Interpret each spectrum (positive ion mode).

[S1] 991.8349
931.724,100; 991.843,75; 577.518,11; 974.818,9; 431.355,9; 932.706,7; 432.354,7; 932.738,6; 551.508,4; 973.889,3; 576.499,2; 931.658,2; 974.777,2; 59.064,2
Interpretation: Best ion formula, uncertain: C63H111N2O6+. This ion alone may not settle the call. Much of the strong signal is not assigned to this ion. Retention 636 s.

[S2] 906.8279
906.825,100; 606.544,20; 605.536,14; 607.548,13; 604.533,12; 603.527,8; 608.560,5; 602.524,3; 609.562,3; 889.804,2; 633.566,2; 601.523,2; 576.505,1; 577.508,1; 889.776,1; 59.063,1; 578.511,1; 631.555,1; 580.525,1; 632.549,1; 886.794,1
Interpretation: Mass differences fit NH3 to 889.804. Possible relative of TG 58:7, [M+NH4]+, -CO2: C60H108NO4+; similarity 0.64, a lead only. Retention 643 s.

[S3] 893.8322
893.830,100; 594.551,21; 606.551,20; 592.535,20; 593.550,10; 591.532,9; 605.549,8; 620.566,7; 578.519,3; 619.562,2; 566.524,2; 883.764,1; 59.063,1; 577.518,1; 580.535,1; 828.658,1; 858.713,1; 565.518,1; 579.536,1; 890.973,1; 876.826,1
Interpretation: Composition C56H110NO6+; not identified further. What was isolated is the M+1 isotope of that ion. Retention 653 s.

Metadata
Organism or sample type: Homo sapiens
Sample metadata: clinical group: bipolar disorder (type I); method: positive mode QTOF; material: fasted plasma
Data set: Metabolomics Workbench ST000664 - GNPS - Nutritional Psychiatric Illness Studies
